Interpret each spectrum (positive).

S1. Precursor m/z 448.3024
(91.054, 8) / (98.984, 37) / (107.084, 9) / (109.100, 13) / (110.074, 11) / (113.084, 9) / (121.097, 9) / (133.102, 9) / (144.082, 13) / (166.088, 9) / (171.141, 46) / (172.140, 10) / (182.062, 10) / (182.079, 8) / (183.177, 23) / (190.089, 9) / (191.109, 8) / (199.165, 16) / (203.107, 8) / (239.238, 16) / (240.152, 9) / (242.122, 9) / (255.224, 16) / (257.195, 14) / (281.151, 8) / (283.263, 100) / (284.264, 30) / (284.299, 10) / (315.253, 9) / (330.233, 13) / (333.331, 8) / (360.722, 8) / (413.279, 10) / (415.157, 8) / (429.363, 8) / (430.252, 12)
Low-mass fragments fit 133.102 C10H13+, 121.097 C4H13N2O2+. RT 443 s.

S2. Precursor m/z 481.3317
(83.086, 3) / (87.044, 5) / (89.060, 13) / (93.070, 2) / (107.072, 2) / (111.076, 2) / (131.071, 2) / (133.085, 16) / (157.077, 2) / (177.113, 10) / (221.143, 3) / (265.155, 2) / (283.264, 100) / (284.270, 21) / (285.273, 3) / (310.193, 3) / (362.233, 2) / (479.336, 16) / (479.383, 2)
Low-mass fragments fit 89.060 C4H9O2+, 87.044 C4H7O2+. RT 441 s.

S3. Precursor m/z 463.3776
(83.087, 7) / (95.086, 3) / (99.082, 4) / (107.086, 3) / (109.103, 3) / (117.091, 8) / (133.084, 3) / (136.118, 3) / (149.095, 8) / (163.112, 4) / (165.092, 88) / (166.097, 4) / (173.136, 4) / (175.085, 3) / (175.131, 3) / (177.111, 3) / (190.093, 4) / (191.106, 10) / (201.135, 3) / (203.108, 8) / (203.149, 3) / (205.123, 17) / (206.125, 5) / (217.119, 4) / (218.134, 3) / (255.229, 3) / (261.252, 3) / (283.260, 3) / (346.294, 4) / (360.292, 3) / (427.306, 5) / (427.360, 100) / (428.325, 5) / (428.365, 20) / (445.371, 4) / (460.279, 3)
The ion is C29H51O4+. RT 447 s.

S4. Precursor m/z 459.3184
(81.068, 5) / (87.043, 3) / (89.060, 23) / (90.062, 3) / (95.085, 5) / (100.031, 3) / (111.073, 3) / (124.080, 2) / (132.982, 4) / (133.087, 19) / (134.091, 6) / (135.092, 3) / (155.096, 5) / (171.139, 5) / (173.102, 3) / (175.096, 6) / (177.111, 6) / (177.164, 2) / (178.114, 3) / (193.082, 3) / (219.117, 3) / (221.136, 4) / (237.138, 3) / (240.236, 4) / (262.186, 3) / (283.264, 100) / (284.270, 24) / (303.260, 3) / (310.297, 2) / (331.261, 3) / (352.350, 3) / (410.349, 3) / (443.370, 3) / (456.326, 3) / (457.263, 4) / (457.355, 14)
Low-mass fragments fit 171.139 C10H19O2+, 89.060 C4H9O2+. Commonly read as 89.060 (polyethylene glycol unit), though other structures fit. RT 443 s.

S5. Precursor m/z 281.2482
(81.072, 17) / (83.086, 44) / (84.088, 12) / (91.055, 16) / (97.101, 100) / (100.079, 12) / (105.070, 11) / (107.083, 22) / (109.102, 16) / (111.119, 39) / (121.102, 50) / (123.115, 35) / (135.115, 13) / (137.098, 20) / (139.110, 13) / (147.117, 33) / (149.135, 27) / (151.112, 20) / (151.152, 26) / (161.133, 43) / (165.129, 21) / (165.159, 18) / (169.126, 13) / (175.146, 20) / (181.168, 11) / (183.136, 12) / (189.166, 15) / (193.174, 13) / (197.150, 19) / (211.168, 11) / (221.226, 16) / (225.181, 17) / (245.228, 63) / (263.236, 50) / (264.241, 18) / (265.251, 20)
The ion is C18H33O2+. RT 437 s.

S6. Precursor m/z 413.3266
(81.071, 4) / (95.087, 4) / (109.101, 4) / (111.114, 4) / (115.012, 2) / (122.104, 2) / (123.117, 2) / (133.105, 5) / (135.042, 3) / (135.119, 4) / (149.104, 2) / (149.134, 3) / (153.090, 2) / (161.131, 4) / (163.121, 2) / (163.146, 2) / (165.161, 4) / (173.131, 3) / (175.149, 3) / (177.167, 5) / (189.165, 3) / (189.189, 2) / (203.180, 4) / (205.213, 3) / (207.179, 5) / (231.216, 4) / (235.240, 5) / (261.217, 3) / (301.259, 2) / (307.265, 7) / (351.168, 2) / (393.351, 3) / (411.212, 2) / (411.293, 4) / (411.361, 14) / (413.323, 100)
Low-mass fragments fit 123.117 C9H15+, 109.101 C8H13+. RT 438 s.

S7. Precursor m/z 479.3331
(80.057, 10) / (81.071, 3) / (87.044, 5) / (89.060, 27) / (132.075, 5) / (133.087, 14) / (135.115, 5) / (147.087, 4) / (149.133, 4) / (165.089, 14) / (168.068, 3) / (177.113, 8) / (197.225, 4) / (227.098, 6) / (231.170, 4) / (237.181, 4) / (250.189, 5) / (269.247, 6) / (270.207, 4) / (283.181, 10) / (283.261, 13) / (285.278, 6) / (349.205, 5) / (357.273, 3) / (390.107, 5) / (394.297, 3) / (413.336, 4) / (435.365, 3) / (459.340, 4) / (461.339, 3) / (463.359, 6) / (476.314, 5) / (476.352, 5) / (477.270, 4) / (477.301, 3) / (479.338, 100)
Low-mass fragments fit 149.133 C11H17+, 89.060 C4H9O2+, 87.044 C4H7O2+. Commonly read as 89.060 (polyethylene glycol unit), though other structures fit. RT 437 s.

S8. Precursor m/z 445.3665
(81.069, 7) / (83.078, 7) / (97.100, 8) "C7H13+" / (107.084, 6) / (111.080, 8) "C7H11O+" / (125.136, 7) / (143.086, 7) "C11H11+" / (149.101, 17) / (158.077, 7) / (160.058, 7) / (165.092, 48) "C10H13O2+" / (165.167, 14) / (166.094, 6) / (176.827, 6) / (179.102, 12) / (188.118, 6) / (204.108, 8) / (205.119, 8) / (219.129, 10) / (220.142, 13) / (245.150, 14) / (266.003, 8) / (269.211, 6) "C16H29O3+" / (283.268, 15) / (307.079, 7) / (307.260, 7) / (329.162, 7) / (399.321, 10) / (427.359, 100) "C29H47O2+ (loss of H2O)" / (428.364, 22) / (429.338, 18) "C28H45O3+ (loss of CH4)" / (429.373, 16) / (430.326, 9) / (442.376, 8) / (443.303, 9) / (443.341, 9)
The ion is C29H49O3+. A better scan would help confirm this. RT 447 s.

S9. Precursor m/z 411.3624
(81.071, 5) / (95.087, 8) / (97.068, 5) / (107.083, 5) / (109.101, 16) "C8H13+" / (119.086, 14) "C9H11+" / (121.102, 11) "C9H13+" / (133.102, 6) "C10H13+" / (135.116, 6) "C10H15+" / (147.116, 10) / (161.134, 8) / (163.149, 7) "C12H19+" / (175.148, 19) "C13H19+" / (177.169, 12) / (189.164, 16) "C14H21+" / (191.180, 21) "C14H23+" / (193.158, 11) "C13H21O+" / (201.163, 6) "C15H21+" / (203.179, 31) "C15H23+" / (204.182, 6) / (205.191, 12) / (207.175, 7) "C14H23O+" / (215.180, 5) "C16H23+" / (217.194, 16) / (229.195, 11) "C17H25+" / (233.193, 9) / (243.201, 6) / (245.224, 6) / (257.230, 7) / (261.220, 6) / (269.227, 6) "C20H29+" / (301.255, 7) / (315.267, 6) / (393.353, 19) "C29H45+ (loss of H2O)" / (409.288, 9) / (411.363, 100) "C29H47O+ (precursor)"
Likely formula C29H46O ([M+H]+, ion C29H47O+). Class: Prenol lipids. RT 440 s.
Possible structures for C29H46O [M+H]+ (probability): CC1(C)CCC2CCC3(C)C(=CCC4C5(C)CCC(=O)C(C)(C)C5CCC43C)C2C1 (29%); CC1CCC2(C)CCC3(C)C(=CCC4C5(C)CCC(=O)C(C)C5CCC43C)C2C1C (3%); none of these (68%)

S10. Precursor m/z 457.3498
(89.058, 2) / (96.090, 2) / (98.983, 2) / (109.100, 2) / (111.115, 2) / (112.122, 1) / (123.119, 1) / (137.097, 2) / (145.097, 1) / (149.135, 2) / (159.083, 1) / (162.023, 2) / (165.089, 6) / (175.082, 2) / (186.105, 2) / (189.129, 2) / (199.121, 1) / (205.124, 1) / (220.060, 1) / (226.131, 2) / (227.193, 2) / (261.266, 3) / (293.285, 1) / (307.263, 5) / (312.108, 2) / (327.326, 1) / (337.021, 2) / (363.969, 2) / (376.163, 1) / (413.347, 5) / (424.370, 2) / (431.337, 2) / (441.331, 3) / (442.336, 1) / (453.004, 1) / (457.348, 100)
The ion is C24H50NaO6+. This ion alone may not settle the call. RT 437 s.

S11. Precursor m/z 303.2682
(79.056, 9) / (81.034, 74) "C5H5O+" / (81.069, 13) "C6H9+" / (83.087, 41) / (91.055, 10) "C7H7+" / (93.070, 10) "C7H9+" / (95.049, 14) "C6H7O+" / (95.088, 13) / (97.100, 17) / (105.070, 6) "C8H9+" / (107.086, 14) "C8H11+" / (109.102, 21) "C8H13+" / (117.069, 6) "C9H9+" / (119.085, 33) "C9H11+" / (120.089, 9) / (121.066, 13) "C8H9O+" / (121.103, 23) / (123.081, 10) "C8H11O+" / (131.085, 25) / (133.102, 19) / (135.079, 7) / (135.117, 17) "C10H15+" / (145.101, 15) "C11H13+" / (147.117, 6) "C11H15+" / (151.153, 6) / (159.118, 11) "C12H15+" / (163.151, 9) / (173.134, 10) / (177.130, 13) / (203.178, 7) / (206.161, 6) / (233.185, 6) / (259.245, 6) / (285.257, 18) "C21H33+ (loss of H2O)" / (286.260, 8) / (303.269, 100) "C21H35O+ (precursor)"
The ion is C21H35O+. A better scan would help confirm this. RT 438 s.
Possible structures for C21H34O [M+H]+ (probability): CCC1CCC2C3CCC4=CCCCC4(C)C3C(O)CC12C (13%); CC12CCC(O)CC1=CCC1C2CCC2(C)C1CCC2(C)C (8%); CCC1CCC2C3CCC4CC(=O)CCC4(C)C3CCC12C (5%); none of these (74%)

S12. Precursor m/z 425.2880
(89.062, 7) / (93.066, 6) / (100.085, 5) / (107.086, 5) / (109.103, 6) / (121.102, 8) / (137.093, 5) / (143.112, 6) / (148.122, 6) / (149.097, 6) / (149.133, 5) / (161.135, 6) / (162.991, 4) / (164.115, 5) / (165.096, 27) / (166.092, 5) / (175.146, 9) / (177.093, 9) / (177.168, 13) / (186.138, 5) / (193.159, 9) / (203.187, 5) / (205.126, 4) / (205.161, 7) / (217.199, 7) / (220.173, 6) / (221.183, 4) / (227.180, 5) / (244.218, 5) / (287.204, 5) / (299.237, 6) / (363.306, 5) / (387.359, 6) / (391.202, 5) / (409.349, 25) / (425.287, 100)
Ion formula probably C22H42NaO6+. A better scan would help confirm this. RT 450 s.

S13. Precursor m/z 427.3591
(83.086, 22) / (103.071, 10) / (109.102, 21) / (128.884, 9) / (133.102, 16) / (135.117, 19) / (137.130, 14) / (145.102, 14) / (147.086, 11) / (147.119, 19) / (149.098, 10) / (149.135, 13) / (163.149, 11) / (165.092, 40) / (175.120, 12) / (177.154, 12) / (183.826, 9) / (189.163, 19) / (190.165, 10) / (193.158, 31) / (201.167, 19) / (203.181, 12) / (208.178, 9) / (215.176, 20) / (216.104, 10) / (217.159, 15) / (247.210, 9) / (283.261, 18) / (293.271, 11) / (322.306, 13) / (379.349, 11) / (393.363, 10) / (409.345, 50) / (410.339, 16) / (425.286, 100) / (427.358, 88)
The ion is C29H47O2+. A better scan would help confirm this. RT 449 s.

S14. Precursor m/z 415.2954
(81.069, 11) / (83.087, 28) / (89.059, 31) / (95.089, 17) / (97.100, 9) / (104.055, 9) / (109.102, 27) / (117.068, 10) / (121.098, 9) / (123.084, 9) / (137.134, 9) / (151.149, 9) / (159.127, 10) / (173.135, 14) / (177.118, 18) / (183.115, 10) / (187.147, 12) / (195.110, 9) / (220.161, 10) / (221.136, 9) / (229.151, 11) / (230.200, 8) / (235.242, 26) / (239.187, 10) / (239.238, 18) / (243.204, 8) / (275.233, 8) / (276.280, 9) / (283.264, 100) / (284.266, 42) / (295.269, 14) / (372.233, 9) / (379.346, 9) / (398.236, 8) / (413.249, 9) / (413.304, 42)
Low-mass fragments fit 121.098 C4H13N2O2+, 109.102 C8H13+, 89.059 C4H9O2+. Commonly read as 89.059 (polyethylene glycol unit), though other structures fit. RT 444 s.

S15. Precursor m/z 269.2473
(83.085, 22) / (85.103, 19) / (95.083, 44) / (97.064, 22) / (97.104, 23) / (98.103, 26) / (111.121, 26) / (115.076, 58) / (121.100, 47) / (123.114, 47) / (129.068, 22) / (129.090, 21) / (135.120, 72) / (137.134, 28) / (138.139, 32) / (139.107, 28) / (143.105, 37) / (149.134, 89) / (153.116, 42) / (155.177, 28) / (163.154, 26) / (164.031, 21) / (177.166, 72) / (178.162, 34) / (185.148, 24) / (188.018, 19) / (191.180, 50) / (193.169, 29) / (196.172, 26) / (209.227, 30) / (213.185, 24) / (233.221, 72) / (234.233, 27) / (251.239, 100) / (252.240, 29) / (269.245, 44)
The ion is C17H33O2+. Some main peaks are unassigned, so the spectrum may be mixed. RT 449 s.

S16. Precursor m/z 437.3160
(83.093, 4) / (85.100, 7) / (89.060, 21) / (95.088, 5) / (97.094, 3) / (98.984, 16) / (100.986, 2) / (109.102, 11) / (116.992, 4) / (119.092, 4) / (123.038, 3) / (133.086, 26) / (134.089, 3) / (146.094, 11) / (149.102, 3) / (151.868, 3) / (153.071, 4) / (177.113, 9) / (179.109, 4) / (203.183, 4) / (221.228, 5) / (233.068, 3) / (235.169, 3) / (239.238, 8) "C16H31O+" / (261.218, 3) / (283.263, 100) "C18H35O2+" / (284.265, 12) / (309.165, 3) / (317.251, 8) / (328.164, 4) / (368.302, 4) / (377.263, 12) / (407.676, 3) / (417.342, 7) / (417.379, 4) / (435.309, 8)
Ion formula probably C28H41N2O2+. A better scan would help confirm this. RT 444 s.

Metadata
Sample origin: Homo sapiens
Acquired on: maXis impact HD
Sample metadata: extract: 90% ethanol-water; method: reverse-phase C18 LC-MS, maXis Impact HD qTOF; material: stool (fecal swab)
Dataset: American Gut Phase 1 - Metabolomics
Tags: human, stool, fecal, metabolome
